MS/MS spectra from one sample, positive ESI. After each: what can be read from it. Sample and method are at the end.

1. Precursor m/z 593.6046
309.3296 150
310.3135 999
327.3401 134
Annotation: Likely CCCCCCCCCCCCCCCCCC(=O)NCCNC(=O)CCCCCCCCCCCCCCCCC or a close isomer (C38H76N2O2, [M+H]+). Likely class: Fatty Acyls. Confidence 0.75. Retention time: 76.8 min.
Peaks: 309.3296 C20H41N2+; 310.3135 C20H40NO+; 327.3401 C20H43N2O+
Ranked candidates for C38H76N2O2 [M+H]+: CCCCCCCCCCCCCCCCCC(=O)NCCNC(=O)CCCCCCCCCCCCCCCCC: 75%; not listed: 25%

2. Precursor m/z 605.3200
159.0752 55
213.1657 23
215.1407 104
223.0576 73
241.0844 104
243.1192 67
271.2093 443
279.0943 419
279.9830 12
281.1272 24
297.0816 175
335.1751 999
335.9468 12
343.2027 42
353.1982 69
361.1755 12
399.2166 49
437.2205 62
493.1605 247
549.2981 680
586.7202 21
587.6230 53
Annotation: Likely Bis (2,4-di-tert-butylphenyl) pentaerythritol diphosphite, CC(C)(C)c1ccc(OP2OCC3(CO2)COP(Oc2ccc(C(C)(C)C)cc2C(C)(C)C)OC3)c(C(C)(C)C)c1 (C33H50O6P2, [M+H]+). Likely class: Benzene and substituted derivatives. This scan alone may not settle the call. Confidence 0.73. Retention time: 76.9 min.
Peaks: 271.2093 C19H27O+; 549.2981 C30H47O5P2+ loss of C3H4O
Ranked candidates for C33H50O6P2 [M+H]+: Bis (2,4-di-tert-butylphenyl) pentaerythritol diphosphite, CC(C)(C)c1ccc(OP2OCC3(CO2)COP(Oc2ccc(C(C)(C)C)cc2C(C)(C)C)OC3)c(C(C)(C)C)c1: 73%; not listed: 27%

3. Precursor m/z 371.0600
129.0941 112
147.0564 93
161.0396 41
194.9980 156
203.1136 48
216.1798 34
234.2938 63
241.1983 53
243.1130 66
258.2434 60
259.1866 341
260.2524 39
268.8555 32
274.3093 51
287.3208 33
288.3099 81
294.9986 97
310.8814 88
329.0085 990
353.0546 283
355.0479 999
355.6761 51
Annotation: Reads as metal adduct ion. This scan alone may not settle the call. Confidence 0.53. Retention time: 77.0 min.

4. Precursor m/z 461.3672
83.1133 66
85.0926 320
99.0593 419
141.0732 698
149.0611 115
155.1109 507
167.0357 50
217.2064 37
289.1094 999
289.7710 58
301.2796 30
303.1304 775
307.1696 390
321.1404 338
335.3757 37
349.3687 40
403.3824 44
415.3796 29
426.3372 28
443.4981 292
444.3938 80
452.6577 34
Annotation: Ion formula probably C29H49O4+. This scan alone may not settle the call. Much of the strong signal is not assigned to this ion. Retention time: 77.4 min.

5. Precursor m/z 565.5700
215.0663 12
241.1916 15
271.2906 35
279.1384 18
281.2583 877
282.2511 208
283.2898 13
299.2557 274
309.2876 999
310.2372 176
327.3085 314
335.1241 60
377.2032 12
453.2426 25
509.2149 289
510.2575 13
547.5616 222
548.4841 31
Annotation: The ion is C36H73N2O2+. This scan alone may not settle the call. Retention time: 77.9 min.

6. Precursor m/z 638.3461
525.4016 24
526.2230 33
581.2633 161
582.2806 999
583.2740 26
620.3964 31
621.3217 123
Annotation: Mass differences fit NH3 to 621.3217, C4H8 to 582.2806. No formula scored well. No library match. Retention time: 78.5 min.

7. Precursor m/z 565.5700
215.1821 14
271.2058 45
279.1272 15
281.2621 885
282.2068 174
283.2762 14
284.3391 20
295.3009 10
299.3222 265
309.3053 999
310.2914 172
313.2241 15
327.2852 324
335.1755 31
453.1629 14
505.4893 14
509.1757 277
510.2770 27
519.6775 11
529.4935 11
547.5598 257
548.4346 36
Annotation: [M+H]+ of C36H72N2O2; a weak lead is N-[2-(hexadecanoylamino)ethyl]octadecanamide, CCCCCCCCCCCCCCCCCC(=O)NCCNC(=O)CCCCCCCCCCCCCCC or something close to it. This scan alone may not settle the call. Confidence 0.69. Retention time: 79.0 min.
Peaks: 281.2621 C17H33N2O+; 547.5598 C36H71N2O+ loss of H2O
Ranked candidates for C36H72N2O2 [M+H]+: N-[2-(hexadecanoylamino)ethyl]octadecanamide, CCCCCCCCCCCCCCCCCC(=O)NCCNC(=O)CCCCCCCCCCCCCCC: 69%; not listed: 31%

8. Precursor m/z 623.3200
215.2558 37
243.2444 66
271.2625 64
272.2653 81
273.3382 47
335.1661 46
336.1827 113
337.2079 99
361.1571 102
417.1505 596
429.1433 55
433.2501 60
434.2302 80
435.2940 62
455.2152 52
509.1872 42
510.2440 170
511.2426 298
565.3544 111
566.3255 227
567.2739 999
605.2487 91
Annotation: Ion formula probably C33H51O7P2+. What was isolated is the M+2 isotope of that ion. Confidence 0.60. Retention time: 79.0 min.

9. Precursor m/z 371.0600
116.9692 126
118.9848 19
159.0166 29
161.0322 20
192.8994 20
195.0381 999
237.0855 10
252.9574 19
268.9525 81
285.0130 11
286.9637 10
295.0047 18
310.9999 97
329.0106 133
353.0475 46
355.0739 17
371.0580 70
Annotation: Ranked ion formulas (unconfirmed): C10H15N2O13+ (84% of fragment height). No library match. Retention time: 79.1 min.

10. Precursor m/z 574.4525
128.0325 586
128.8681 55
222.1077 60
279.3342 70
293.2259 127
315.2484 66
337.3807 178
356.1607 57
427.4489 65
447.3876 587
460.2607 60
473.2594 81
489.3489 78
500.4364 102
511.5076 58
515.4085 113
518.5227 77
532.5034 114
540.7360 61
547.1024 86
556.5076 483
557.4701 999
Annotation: Ion formula probably C35H60NO5+. This scan alone may not settle the call. Retention time: 80.9 min.

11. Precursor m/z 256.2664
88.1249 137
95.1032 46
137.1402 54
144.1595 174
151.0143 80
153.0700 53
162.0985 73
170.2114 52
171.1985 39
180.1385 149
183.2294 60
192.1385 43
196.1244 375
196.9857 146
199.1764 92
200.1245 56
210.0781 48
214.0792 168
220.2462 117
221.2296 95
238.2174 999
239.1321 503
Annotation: Ion formula probably C16H34NO+. This scan alone may not settle the call. Much of the strong signal is not assigned to this ion. Retention time: 81.0 min.

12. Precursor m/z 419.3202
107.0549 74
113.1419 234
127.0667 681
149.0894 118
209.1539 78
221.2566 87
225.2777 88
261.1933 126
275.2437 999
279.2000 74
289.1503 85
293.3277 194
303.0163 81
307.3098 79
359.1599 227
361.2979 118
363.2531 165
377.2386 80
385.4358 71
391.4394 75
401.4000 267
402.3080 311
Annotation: Ion formula probably C26H43O4+. This scan alone may not settle the call. Much of the strong signal is not assigned to this ion. Retention time: 81.0 min.

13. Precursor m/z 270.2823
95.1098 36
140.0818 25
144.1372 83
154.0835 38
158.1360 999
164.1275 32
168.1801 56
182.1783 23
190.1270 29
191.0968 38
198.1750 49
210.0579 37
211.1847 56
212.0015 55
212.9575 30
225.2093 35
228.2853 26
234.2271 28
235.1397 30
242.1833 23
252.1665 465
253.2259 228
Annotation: Ion formula probably C17H36NO+. This scan alone may not settle the call. Much of the strong signal is not assigned to this ion. Retention time: 81.1 min.

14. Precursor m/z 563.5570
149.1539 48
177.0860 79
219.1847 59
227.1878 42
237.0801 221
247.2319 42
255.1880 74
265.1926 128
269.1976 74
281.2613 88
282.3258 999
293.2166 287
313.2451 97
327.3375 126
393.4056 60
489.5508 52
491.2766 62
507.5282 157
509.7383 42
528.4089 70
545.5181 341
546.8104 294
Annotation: Ion formula probably C36H71N2O2+. This ion alone may not settle the call. Retention time: 81.5 min.

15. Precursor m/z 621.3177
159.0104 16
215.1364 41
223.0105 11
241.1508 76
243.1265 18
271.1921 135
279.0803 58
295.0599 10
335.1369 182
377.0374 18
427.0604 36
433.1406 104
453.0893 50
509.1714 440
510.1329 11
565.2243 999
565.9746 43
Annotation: The ion is C33H51O7P2+. This scan alone may not settle the call. Much of the strong signal is not assigned to this ion. Retention time: 81.7 min.

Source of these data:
Organism: Mus musculus
Mass spectrometer: LTQ Orbitrap Velos
Preparation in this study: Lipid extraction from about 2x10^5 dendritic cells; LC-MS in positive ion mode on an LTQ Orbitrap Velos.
Time: 4 h
Treatment: West Nile virus wild type (WNV-NY)
Method: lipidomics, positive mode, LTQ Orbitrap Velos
Material: dendritic cells
Data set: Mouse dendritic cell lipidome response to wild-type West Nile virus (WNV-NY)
